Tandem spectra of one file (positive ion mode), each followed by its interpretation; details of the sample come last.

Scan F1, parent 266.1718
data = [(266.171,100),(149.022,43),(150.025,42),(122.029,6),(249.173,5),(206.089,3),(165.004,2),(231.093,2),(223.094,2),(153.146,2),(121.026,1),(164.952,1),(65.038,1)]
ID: The ion is C13H25NNaO3+. This ion alone may not settle the call. It comes off at 3.1 min.

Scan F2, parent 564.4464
data = [(309.278,100,"C20H37O2+"),(564.444,70,"C30H62NO8+ precursor"),(547.418,20,"C30H59O8+ (NH3 lost)")]
ID: Tentative composition C30H62NO8+. (p = 0.75). It comes off at 3.1 min.

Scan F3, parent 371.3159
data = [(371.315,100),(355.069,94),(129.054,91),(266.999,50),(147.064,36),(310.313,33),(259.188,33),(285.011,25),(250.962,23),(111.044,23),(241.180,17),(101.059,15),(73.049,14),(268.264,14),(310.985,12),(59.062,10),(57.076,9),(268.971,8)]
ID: The ion is C22H43O4+. It comes off at 2.9 min.

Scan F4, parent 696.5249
data = [(696.524,100,"C36H74NO11+ precursor"),(309.278,48,"C20H37O2+"),(679.498,15,"C36H71O11+ (NH3 lost)"),(353.303,2),(133.085,1),(177.112,1)]
ID: Tentatively CCCCCCCCC=CCCCCCCCC(=O)OCCOCCOCCOCCOCCOCCOCCOCCOCCO or a related isomer (C36H70O11, [M+NH4]+). Class: Fatty Acyls. (p = 0.59). It comes off at 2.9 min.
Structure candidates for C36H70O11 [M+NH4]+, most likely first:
- 0.59 CCCCCCCCC=CCCCCCCCC(=O)OCCOCCOCCOCCOCCOCCOCCOCCOCCO
- 0.41 other

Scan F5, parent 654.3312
data = [(637.305,100,"C33H51O8P2+ (NH3 lost)"),(581.242,48,"C29H43O8P2+ (C4H11N lost)"),(654.332,17,"C33H54NO8P2+ precursor"),(525.180,16,"C25H35O8P2+ (C8H19N lost)"),(393.086,5,"C15H23O8P2+"),(337.024,4),(469.117,3)]
ID: [M+NH4]+ of C33H50O8P2; best candidate, uncertain: CC(C)(C)c1ccc(OP2(=O)OCC3(CO2)COP(=O)(Oc2ccc(C(C)(C)C)cc2C(C)(C)C)OC3)c(C(C)(C)C)c1. (p = 0.63). It comes off at 2.7 min.
Structure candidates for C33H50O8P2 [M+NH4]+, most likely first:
- 0.63 CC(C)(C)c1ccc(OP2(=O)OCC3(CO2)COP(=O)(Oc2ccc(C(C)(C)C)cc2C(C)(C)C)OC3)c(C(C)(C)C)c1
- 0.37 other

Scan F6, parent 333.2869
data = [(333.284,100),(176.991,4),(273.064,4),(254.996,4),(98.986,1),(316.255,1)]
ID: Tentative composition C19H38N2NaO+. This ion alone may not settle the call. It comes off at 2.5 min.

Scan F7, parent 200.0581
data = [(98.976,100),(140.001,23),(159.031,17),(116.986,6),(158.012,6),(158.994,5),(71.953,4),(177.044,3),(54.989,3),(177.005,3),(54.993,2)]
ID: Probably not a sample metabolite as such: calcium adduct ion, CaC7H14NO3+. (p = 0.58). It comes off at 3.0 min.

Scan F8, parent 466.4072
data = [(449.381,100,"C25H53O6+ (NH3 lost)"),(466.406,94,"C25H56NO6+ precursor"),(239.149,21,"C10H23O6+"),(133.084,13),(406.229,12),(89.060,11),(392.208,4),(323.227,4),(299.295,4),(448.386,4),(405.229,3),(343.314,2),(151.095,2)]
ID: Tentatively CCCCCCCCCCCCCCCOCCOCCOCCOCCOCCO or a related isomer (C25H52O6, [M+NH4]+). Class: Organooxygen compounds. (p = 0.59). It comes off at 3.1 min.
Structure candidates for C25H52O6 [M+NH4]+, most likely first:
- 0.59 CCCCCCCCCCCCCCCOCCOCCOCCOCCOCCO
- 0.41 other

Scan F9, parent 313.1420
data = [(149.022,100,"C8H5O3+ (C11H16O lost)"),(91.054,77,"C7H7+"),(205.084,26,"C12H13O3+ (C7H8O lost)"),(313.143,18,"C19H21O4+ precursor"),(210.929,5),(239.067,3),(281.242,2)]
ID: Tentatively Benzyl butyl phthalate, CCCCOC(=O)c1ccccc1C(=O)OCc1ccccc1 or a related isomer (C19H20O4, [M+H]+). Class: Benzene and substituted derivatives. (p = 0.51). It comes off at 2.9 min.
Structure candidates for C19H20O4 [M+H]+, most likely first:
- 0.51 Benzyl butyl phthalate, CCCCOC(=O)c1ccccc1C(=O)OCc1ccccc1
- 0.49 other

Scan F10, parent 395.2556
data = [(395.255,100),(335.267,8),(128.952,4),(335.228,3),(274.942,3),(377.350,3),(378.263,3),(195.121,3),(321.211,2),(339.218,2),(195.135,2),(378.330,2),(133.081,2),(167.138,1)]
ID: The ion is C21H40KO4+. This ion alone may not settle the call. It comes off at 3.0 min.

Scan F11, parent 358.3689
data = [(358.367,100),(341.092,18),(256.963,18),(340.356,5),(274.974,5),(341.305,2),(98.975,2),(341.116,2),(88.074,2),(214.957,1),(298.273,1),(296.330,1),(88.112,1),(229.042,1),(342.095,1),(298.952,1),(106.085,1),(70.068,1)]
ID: Tentative composition C22H48NO2+. It comes off at 3.1 min.

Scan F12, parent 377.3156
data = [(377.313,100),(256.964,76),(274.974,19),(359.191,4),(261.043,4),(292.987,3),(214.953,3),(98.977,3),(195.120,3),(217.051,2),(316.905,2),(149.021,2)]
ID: Tentative composition C21H42N2NaO2+. This ion alone may not settle the call. It comes off at 3.1 min.

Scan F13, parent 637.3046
data = [(581.242,100,"C29H43O8P2+ (C4H8 lost)"),(637.305,85,"C33H51O8P2+ precursor"),(525.180,41,"C25H35O8P2+ (C8H16 lost)"),(393.086,16,"C15H23O8P2+"),(337.023,14),(469.118,11,"C21H27O8P2+ (C12H24 lost)"),(635.258,3),(239.046,2)]
ID: Tentative composition C33H51O8P2+. This ion alone may not settle the call. (p = 0.76). It comes off at 2.7 min.

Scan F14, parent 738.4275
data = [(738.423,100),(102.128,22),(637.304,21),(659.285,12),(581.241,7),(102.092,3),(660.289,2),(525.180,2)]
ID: Low-mass fragments fit 102.128 C6H16N+, 102.092 C5H12NO+. It comes off at 2.6 min.

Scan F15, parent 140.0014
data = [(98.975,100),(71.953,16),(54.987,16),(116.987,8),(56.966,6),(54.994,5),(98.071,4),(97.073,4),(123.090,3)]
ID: Reads as inorganic or metal-containing ion. (p = 0.80). It comes off at 3.0 min.

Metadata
Sample origin: Homo sapiens
Material: cells
Strain: Huh7 Lok cell line
Dose: 200 uM
Medium: delipidated serum DMEM
Genotype: non-target control
Time: 24 h
Method: QTOF positive mode
Treatment: oleic acid
Project: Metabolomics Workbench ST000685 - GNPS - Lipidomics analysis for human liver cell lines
